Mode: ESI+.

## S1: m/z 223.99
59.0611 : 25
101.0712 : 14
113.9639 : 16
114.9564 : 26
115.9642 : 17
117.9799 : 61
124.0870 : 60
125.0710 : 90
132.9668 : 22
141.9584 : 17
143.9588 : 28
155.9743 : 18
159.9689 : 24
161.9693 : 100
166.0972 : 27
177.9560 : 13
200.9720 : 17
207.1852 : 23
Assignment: Likely inorganic or metal-containing ion. Retention time: 21.6 min.

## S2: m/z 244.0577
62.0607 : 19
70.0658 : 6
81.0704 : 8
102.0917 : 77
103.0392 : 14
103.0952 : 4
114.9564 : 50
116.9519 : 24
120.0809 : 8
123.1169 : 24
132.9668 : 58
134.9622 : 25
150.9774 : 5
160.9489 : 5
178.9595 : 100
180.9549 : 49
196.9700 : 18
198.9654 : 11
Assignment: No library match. Formula: undetermined. Fragments with one fitting formula: 120.0809 C8H10N+, 103.0392 C4H7O3+, 102.0917 C5H12NO+, 81.0704 C6H9+, 70.0658 C4H8N+, 62.0607 C2H8NO+. Retention time: 21.7 min.

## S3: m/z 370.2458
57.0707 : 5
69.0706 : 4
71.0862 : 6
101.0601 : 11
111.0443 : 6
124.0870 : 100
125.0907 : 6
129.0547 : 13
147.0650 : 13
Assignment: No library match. Formula: undetermined. Fragments with one fitting formula: 129.0547 C6H9O3+, 124.0870 C6H10N3+, 111.0443 C6H7O2+, 101.0601 C5H9O2+, 71.0862 C5H11+. Retention time: 21.8 min.

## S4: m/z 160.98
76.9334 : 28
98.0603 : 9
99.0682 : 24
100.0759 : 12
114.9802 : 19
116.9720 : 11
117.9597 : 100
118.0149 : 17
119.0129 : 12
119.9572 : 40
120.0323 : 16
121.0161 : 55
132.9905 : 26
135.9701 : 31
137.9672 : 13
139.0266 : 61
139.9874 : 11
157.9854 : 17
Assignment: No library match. Formula: undetermined. Retention time: 21.6 min.

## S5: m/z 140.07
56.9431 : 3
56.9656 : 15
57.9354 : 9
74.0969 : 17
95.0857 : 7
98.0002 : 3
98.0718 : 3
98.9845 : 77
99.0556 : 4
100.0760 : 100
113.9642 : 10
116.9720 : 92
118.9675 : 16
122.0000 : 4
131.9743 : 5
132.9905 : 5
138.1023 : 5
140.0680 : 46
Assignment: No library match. Formula: undetermined. Fragments with one fitting formula: 100.0760 C5H10NO+, 74.0969 C4H12N+. Retention time: 21.8 min.

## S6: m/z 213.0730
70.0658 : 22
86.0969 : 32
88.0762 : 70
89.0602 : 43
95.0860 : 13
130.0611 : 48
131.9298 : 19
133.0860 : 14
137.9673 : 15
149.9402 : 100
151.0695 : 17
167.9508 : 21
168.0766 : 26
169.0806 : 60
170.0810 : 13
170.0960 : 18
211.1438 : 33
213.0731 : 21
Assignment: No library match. Formula: undetermined. Fragments with one fitting formula: 133.0860 C6H13O3+, 89.0602 C4H9O2+. Retention time: 21.6 min.

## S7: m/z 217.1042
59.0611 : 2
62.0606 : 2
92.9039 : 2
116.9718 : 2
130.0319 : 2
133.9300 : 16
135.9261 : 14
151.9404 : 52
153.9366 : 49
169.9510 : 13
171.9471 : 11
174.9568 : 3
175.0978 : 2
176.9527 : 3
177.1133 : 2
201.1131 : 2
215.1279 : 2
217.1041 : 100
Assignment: Likely inorganic or metal-containing ion. Retention time: 21.7 min.

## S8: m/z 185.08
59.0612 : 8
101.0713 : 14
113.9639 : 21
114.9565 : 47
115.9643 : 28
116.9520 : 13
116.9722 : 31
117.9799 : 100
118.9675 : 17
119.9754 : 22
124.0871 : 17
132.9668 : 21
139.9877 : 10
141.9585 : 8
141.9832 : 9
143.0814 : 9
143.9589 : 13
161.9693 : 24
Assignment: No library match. Formula: undetermined. Fragments with one fitting formula: 143.0814 C6H11N2O2+, 124.0871 C6H10N3+. Retention time: 21.7 min.

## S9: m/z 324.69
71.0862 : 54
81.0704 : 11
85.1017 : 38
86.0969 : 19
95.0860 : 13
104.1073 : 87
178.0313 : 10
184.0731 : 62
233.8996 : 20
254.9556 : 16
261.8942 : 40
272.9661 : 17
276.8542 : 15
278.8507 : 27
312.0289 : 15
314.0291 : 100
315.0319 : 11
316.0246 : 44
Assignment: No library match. Formula: undetermined. Fragments with one fitting formula: 104.1073 C5H14NO+, 95.0860 C7H11+, 86.0969 C5H12N+, 85.1017 C6H13+, 81.0704 C6H9+, 71.0862 C5H11+. Retention time: 21.6 min.

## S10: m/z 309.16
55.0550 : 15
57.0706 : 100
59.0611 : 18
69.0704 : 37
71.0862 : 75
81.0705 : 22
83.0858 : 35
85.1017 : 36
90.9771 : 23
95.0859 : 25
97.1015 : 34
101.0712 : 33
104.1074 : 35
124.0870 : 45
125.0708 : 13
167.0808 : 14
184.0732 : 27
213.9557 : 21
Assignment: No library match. Formula: undetermined. Fragments with one fitting formula: 124.0870 C6H10N3+, 104.1074 C5H14NO+, 101.0712 C4H9N2O+, 97.1015 C7H13+, 95.0859 C7H11+, 85.1017 C6H13+, 83.0858 C6H11+, 81.0705 C6H9+, 71.0862 C5H11+, 69.0704 C5H9+. Retention time: 21.7 min.

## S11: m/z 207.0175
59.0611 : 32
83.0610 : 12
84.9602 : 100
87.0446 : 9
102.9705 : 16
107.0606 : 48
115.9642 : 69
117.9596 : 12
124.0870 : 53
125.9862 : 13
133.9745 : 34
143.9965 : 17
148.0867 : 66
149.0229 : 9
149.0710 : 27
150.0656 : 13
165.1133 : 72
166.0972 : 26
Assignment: Likely inorganic or metal-containing ion. A better scan would help confirm this. Retention time: 21.8 min.

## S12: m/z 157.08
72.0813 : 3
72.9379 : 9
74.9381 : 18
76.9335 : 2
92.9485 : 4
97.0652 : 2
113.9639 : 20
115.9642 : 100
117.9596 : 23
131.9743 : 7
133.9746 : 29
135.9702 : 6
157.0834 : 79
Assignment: Likely inorganic or metal-containing ion. Retention time: 21.8 min.

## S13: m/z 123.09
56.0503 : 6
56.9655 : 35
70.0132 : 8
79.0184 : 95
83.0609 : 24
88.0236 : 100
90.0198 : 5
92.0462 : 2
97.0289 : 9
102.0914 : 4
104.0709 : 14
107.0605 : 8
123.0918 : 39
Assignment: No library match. Formula: undetermined. Fragments with one fitting formula: 107.0605 C6H7N2+. Retention time: 21.8 min.

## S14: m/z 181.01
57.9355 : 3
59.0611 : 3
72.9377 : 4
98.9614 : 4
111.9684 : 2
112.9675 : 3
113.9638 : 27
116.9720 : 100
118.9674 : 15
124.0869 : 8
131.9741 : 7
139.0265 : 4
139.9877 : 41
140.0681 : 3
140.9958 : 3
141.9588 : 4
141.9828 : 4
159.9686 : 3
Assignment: Likely inorganic or metal-containing ion. Retention time: 21.6 min.

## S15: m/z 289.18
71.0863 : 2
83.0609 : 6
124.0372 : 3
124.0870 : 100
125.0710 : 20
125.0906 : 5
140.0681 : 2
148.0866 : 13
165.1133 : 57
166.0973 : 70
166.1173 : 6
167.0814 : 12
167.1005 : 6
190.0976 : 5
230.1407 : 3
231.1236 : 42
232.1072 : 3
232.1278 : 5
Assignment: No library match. Formula: undetermined. Fragments with one fitting formula: 125.0710 C6H9N2O+, 124.0870 C6H10N3+, 83.0609 C4H7N2+. Retention time: 21.6 min.

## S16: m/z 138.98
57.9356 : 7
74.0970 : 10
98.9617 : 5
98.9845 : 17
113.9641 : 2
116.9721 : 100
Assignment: Likely inorganic or metal-containing ion. Retention time: 21.6 min.

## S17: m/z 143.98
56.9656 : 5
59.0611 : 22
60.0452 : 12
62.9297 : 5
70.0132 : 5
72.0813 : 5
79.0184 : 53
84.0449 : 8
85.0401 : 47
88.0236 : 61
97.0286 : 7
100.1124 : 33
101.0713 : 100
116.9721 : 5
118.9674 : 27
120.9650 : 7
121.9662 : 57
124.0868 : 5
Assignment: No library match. Formula: undetermined. Retention time: 21.8 min.

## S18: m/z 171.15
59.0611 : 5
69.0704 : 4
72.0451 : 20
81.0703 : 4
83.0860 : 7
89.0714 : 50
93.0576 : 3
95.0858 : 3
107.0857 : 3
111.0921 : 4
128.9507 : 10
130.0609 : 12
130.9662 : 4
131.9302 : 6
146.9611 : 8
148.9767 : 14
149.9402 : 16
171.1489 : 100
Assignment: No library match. Formula: undetermined. Fragments with one fitting formula: 111.0921 C6H11N2+, 95.0858 C7H11+, 89.0714 C3H9N2O+, 83.0860 C6H11+, 81.0703 C6H9+, 72.0451 C3H6NO+, 69.0704 C5H9+, 59.0611 C2H7N2+. Retention time: 21.7 min.

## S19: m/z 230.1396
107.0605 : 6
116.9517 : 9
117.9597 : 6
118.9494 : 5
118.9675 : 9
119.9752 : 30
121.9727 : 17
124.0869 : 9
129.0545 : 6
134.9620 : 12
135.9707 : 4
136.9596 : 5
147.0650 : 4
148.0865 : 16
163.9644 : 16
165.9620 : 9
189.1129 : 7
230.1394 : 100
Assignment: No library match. Formula: undetermined. Fragments with one fitting formula: 124.0869 C6H10N3+, 107.0605 C6H7N2+. Retention time: 21.7 min.

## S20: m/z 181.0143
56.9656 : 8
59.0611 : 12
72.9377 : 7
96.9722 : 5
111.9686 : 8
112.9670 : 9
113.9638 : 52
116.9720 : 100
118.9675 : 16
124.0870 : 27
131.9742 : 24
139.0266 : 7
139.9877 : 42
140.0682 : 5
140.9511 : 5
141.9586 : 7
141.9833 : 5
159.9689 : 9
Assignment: Likely inorganic or metal-containing ion. Retention time: 21.8 min.

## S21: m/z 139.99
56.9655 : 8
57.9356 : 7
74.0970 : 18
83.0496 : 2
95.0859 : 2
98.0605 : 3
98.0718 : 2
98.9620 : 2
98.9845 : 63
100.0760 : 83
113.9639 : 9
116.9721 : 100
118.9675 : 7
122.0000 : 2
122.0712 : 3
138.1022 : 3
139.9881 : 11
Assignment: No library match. Formula: undetermined. Retention time: 21.8 min.

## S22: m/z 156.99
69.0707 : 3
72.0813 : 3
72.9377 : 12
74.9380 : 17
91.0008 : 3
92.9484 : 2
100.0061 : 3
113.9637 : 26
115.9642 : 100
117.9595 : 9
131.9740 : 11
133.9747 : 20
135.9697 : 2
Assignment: Likely inorganic or metal-containing ion. Retention time: 21.8 min.

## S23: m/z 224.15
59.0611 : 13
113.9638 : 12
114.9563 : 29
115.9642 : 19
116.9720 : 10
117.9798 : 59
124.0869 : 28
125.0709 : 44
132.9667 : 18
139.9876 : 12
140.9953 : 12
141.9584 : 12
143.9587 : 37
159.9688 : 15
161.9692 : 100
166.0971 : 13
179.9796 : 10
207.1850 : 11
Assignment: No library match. Formula: undetermined. Fragments with one fitting formula: 125.0709 C6H9N2O+, 124.0869 C6H10N3+, 59.0611 C2H7N2+. Retention time: 21.6 min.

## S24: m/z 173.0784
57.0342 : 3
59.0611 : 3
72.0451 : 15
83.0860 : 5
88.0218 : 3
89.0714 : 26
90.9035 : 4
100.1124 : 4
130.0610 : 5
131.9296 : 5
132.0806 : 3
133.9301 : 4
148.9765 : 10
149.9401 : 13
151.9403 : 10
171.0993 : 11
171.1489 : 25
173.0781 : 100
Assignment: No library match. Formula: undetermined. Retention time: 21.8 min.

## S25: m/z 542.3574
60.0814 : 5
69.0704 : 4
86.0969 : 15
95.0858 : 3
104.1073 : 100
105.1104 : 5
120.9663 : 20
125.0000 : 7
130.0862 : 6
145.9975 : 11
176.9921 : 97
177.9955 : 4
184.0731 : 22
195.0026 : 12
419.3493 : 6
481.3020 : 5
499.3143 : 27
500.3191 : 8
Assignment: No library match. Formula: undetermined. Fragments with one fitting formula: 130.0862 C6H12NO2+, 104.1073 C5H14NO+, 86.0969 C5H12N+, 60.0814 C3H10N+. Retention time: 21.6 min.

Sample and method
Organism or sample type: Nostoc punctiforme
Acquired on: Q Exactive
Preparation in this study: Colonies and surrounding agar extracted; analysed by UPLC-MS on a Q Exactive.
Extract: colony and surrounding agar
Strain: ATCC 29133 (PCC 73102)
Medium: BG11 agar (with nitrogen)
Genotype: pks2 knockout
Project: Nostoc punctiforme ATCC 29133
